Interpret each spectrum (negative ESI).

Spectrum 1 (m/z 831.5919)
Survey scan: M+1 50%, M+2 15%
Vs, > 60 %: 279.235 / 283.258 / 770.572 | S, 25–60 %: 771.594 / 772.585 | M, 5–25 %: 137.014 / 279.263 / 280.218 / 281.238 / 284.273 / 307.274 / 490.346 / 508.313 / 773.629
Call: Tentatively the lipid PC 36:2 (C44H84NO8P, [M+HCOO]-). What was isolated is the M+1 isotope of that ion. RT = 276 s Energy setting: 20.

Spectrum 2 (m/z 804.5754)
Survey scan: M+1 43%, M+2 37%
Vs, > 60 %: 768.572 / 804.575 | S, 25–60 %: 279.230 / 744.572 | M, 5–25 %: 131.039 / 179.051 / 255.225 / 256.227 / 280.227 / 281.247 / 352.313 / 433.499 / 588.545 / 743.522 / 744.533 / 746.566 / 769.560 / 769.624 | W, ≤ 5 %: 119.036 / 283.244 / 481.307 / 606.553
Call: Tentative composition C43H83NO10P-. RT = 276 s Energy setting: 20.

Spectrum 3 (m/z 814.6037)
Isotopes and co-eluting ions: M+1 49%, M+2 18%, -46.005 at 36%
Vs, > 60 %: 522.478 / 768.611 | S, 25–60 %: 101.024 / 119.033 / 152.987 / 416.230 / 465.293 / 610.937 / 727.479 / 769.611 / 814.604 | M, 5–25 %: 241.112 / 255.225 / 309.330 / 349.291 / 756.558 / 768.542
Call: The ion is C45H84NO11-. A better scan would help confirm this. RT = 276 s Energy setting: 20.

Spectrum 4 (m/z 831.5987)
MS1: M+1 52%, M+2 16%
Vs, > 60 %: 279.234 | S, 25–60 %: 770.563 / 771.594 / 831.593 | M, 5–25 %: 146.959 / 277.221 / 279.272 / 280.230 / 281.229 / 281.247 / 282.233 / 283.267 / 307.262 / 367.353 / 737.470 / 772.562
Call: Probably PC 36:2, C44H84NO8P, as [M+HCOO]-. What was isolated is the M+1 isotope of that ion. RT = 275 s Energy setting: 20.

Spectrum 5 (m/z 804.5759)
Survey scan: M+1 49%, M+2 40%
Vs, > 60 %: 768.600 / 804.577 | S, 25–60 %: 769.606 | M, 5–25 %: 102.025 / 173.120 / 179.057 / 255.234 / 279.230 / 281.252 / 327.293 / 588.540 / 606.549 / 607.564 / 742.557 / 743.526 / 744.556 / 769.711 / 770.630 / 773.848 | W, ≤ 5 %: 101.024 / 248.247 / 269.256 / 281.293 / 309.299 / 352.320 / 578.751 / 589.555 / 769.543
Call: Tentative composition C43H83NO10P-. Some main peaks are unassigned, so the spectrum may be mixed. RT = 275 s Energy setting: 20.

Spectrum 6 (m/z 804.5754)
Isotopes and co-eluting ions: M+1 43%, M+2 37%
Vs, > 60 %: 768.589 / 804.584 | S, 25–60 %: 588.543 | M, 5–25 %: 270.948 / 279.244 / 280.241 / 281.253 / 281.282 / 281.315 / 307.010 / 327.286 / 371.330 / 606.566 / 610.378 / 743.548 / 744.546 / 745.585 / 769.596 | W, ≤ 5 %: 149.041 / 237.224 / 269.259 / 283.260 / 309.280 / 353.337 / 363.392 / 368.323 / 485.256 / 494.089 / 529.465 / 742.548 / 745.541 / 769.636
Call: Tentative composition C43H83NO10P-. RT = 276 s Energy setting: 20.

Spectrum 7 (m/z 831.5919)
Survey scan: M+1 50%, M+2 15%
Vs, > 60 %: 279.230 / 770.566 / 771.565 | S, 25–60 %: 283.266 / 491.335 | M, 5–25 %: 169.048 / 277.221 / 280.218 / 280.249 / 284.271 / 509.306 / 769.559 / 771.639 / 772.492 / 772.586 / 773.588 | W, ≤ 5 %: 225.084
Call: The ion is C45H85NO10P-. What was isolated is the M+1 isotope of that ion. RT = 276 s Energy setting: 20.

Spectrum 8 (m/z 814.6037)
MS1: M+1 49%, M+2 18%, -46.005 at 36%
Vs, > 60 %: 279.244 / 281.245 / 757.551 [C42H77O11- loss of C3H7N] / 768.594 [C44H82NO9- loss of CH2O2] | S, 25–60 %: 134.887 / 269.236 / 283.273 / 311.293 [C20H39O2-] / 349.272 [C22H37O3-] / 350.253 [C17H36NO6-] / 588.530 / 728.527 [C40H74NO10- loss of C5H10O] / 763.464 | M, 5–25 %: 350.278
Call: Tentative composition C45H84NO11-. A better scan would help confirm this. RT = 276 s Energy setting: 20.

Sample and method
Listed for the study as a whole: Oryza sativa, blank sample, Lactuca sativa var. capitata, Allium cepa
Acquired on: Waters Xevo G2 Q-Tof
Sample metadata: organism: Musa x paradisiaca; tissue: pericarp
Dataset: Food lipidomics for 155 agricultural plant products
